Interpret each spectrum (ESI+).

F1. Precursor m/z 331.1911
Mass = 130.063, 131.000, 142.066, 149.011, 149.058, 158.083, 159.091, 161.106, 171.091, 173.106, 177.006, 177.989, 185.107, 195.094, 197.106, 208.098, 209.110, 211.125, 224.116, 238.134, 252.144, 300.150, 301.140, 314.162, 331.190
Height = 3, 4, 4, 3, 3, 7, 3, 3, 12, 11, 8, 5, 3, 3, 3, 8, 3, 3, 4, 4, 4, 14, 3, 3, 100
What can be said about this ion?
Neutral losses: CH5N to 300.150. By mass alone: 173.106 C11H13N2+, 171.091 C11H11N2+, 161.106 C10H13N2+, 159.091 C10H11N2+. Commonly read as 159.091 (tryptophan immonium), though other structures fit. Eluted at 114 s.

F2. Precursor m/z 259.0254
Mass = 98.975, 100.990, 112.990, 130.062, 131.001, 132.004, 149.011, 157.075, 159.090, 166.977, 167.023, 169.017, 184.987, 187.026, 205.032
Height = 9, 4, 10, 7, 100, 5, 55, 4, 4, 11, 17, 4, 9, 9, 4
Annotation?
Likely metal adduct ion. Confidence 0.82. Eluted at 53 s.

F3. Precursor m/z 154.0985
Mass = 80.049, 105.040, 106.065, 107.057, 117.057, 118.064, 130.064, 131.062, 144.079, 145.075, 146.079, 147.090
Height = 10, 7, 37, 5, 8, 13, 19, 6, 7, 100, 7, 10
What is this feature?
By mass alone: 106.065 C7H8N+, 80.049 C5H6N+. Eluted at 40 s.

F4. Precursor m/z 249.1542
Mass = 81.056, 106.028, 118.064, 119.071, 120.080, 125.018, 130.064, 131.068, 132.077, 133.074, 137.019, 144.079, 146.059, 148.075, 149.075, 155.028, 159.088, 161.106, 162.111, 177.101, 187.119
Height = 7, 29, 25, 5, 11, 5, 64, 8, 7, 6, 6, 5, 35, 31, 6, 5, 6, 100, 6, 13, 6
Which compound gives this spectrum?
Unassigned. Eluted at 94 s.

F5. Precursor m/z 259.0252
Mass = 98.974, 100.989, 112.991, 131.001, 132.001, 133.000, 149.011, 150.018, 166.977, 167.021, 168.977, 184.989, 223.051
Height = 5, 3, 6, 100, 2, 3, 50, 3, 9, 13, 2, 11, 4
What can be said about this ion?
Likely metal adduct ion. Confidence 0.82. Eluted at 97 s.

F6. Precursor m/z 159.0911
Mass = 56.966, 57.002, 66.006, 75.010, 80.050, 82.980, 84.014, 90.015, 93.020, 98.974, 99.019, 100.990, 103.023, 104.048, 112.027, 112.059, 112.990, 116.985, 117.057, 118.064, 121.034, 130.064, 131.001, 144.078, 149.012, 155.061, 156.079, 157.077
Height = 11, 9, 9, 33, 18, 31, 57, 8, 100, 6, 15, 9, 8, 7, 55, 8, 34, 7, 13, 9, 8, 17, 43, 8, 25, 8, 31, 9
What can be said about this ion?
Ion formula probably C10H11N2+. This spectrum alone may not be enough to confirm it. Much of the strong signal is not assigned to this ion. Eluted at 133 s.

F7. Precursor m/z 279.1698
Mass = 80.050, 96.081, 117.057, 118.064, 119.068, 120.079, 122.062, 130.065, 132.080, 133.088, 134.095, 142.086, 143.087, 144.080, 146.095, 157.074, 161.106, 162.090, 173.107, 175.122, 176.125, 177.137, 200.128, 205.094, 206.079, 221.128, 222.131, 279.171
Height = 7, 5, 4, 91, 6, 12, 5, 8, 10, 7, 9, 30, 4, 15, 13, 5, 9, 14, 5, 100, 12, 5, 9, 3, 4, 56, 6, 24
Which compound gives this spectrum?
By mass alone: 161.106 C10H13N2+, 146.095 C10H12N+, 144.080 C10H10N+, 142.086 C7H12NO2+, 132.080 C9H10N+, 130.065 C9H8N+, 118.064 C8H8N+, 80.050 C5H6N+. Formula candidates: C15H23N2O3+, score 0.25. Eluted at 46 s.

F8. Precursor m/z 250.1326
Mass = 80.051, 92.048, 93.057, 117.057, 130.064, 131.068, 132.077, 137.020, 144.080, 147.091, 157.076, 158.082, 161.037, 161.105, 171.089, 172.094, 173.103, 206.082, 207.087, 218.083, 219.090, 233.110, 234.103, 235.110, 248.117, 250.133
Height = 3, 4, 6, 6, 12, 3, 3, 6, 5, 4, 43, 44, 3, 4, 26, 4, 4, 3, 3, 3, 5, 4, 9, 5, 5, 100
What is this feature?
C16H16N3+; most likely C16H15N3 as [M+H]+. No structure assigned. Confidence 0.81. Eluted at 42 s.
Peak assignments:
  m/z 250.133 precursor
  m/z 235.110 C15H13N3+•
  m/z 219.090 C15H11N2+ (CH5N lost)
  m/z 158.082 C10H10N2+•
  m/z 157.076 C10H9N2+ (C6H7N lost)
  m/z 147.091 C9H11N2+
  m/z 144.080 C10H10N+
  m/z 130.064 C9H8N+
  m/z 117.057 C8H7N+•
  m/z 93.057 C6H7N+•
  m/z 92.048 C6H6N+

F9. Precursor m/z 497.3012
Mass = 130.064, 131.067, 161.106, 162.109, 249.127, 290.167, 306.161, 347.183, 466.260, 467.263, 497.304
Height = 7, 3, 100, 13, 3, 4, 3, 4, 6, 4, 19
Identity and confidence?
By mass alone: 161.106 C10H13N2+, 130.064 C9H8N+. Eluted at 89 s.

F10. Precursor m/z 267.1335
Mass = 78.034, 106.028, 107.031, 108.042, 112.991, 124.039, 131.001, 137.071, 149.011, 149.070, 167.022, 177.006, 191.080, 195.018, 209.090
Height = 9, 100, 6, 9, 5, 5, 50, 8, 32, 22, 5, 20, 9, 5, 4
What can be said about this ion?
By mass alone: 124.039 C6H6NO2+, 78.034 C5H4N+. Eluted at 66 s.

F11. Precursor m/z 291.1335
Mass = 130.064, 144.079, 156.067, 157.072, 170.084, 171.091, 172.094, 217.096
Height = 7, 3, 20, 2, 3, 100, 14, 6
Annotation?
By mass alone: 171.091 C11H11N2+, 130.064 C9H8N+. Formula candidates: C15H19N2O4+, score 0.29. Eluted at 74 s.

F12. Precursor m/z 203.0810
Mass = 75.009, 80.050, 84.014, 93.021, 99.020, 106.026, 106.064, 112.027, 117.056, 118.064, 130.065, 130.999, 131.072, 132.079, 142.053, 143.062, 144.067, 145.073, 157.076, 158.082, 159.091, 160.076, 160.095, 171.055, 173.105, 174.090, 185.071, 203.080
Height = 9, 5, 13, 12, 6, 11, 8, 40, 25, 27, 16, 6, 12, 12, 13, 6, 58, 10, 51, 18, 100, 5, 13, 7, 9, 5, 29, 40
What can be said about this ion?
C11H11N2O2+; most likely C11H10N2O2 as [M+H]+. No structure assigned. This scan alone may not settle the call. Confidence 0.78. Eluted at 45 s.
Peak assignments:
  m/z 203.080 precursor
  m/z 171.055 C10H7N2O+ (CH4O lost)
  m/z 159.091 C10H11N2+ (CO2 lost)
  m/z 157.076 C10H9N2+ (CH2O2 lost)
  m/z 144.067 C9H8N2+•
  m/z 131.072 C9H9N+•
  m/z 130.065 C9H8N+ (C2H3NO2 lost)
  m/z 118.064 C8H8N+ (C3H3NO2 lost)
  m/z 117.056 C8H7N+•
  m/z 106.064 C7H8N+ (C4H3NO2 lost)
  m/z 93.021 C5H3NO+•

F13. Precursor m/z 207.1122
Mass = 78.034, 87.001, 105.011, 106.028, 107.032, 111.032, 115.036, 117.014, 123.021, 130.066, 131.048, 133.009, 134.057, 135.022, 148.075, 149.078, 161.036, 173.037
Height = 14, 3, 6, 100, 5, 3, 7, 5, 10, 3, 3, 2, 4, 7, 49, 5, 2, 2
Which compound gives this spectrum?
Ion formula probably C11H15N2O2+. This spectrum alone may not be enough to confirm it. Confidence 0.67. Eluted at 74 s.
Candidates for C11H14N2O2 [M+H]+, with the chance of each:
  N-methyl-N-(4-oxo-4-pyridin-3-ylbutyl)formamide, CN(C=O)CCCC(=O)c1cccnc1: 28%
  none of these: 72%
Peak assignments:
  m/z 148.075 C9H10NO+ (C2H5NO lost)
  m/z 106.028 C6H4NO+
  m/z 78.034 C5H4N+

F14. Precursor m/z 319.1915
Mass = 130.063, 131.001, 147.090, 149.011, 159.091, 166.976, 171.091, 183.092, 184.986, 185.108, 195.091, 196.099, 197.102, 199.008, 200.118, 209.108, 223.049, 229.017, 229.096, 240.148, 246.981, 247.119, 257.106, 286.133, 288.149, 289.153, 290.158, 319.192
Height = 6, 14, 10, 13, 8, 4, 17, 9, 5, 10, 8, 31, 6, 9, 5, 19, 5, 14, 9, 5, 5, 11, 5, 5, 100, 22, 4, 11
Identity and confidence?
Probably not a sample metabolite as such: calcium adduct ion, CaC16H29N3O+. Confidence 0.51. Eluted at 73 s.

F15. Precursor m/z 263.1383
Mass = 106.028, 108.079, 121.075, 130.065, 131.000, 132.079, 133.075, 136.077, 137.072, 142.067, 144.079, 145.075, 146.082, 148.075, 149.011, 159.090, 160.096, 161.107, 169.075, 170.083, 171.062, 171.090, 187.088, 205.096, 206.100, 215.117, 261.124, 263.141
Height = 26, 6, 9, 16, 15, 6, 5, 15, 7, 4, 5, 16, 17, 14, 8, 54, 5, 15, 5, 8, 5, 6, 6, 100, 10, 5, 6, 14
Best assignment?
By mass alone: 159.090 C10H11N2+, 145.075 C9H9N2+, 133.075 C8H9N2+, 130.065 C9H8N+, 121.075 C7H9N2+. Commonly read as 159.090 (tryptophan immonium), 130.065 (indole methylene), though other structures fit. Formula candidates: C14H19N2O3+, score 0.40. Eluted at 43 s.

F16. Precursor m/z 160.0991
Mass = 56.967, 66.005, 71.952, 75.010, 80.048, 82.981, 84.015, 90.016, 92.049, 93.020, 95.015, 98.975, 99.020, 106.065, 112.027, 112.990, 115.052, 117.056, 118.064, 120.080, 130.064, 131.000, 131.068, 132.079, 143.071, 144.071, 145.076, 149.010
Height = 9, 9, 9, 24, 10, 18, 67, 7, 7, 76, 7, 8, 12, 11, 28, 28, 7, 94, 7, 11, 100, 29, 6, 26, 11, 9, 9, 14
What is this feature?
By mass alone: 132.079 C9H10N+, 130.064 C9H8N+, 120.080 C8H10N+, 118.064 C8H8N+, 106.065 C7H8N+, 92.049 C6H6N+. Commonly read as 130.064 (indole methylene), though other structures fit. Eluted at 75 s.

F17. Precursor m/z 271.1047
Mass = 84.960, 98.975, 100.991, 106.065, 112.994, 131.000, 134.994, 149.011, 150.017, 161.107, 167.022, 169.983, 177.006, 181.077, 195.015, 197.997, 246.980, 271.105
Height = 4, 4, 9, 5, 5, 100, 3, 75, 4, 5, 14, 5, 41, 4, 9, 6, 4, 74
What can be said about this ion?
Ion formula probably C13H16N2NaO3+. This ion alone may not settle the call. Eluted at 63 s.

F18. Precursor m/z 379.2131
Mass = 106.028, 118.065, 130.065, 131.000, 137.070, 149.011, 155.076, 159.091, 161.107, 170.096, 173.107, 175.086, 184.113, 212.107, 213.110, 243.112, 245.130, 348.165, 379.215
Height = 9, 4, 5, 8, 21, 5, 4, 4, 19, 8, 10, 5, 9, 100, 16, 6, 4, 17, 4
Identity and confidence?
By mass alone: 170.096 C12H12N+, 130.065 C9H8N+. Eluted at 55 s.

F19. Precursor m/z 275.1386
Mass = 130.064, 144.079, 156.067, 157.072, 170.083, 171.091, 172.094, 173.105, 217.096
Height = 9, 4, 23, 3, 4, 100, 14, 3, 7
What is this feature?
By mass alone: 171.091 C11H11N2+, 130.064 C9H8N+. Formula candidates: C15H19N2O3+, score 0.43. Eluted at 157 s.

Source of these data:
Sample origin: Mus musculus
Mass spectrometer: maXis
Preparation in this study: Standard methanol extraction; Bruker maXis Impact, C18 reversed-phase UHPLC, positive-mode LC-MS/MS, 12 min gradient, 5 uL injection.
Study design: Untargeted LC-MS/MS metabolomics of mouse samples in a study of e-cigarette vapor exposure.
Sample: method: C18 reversed-phase UHPLC, positive mode, maXis Impact; extract: methanol
Study: SEED - - E-cig
Accession: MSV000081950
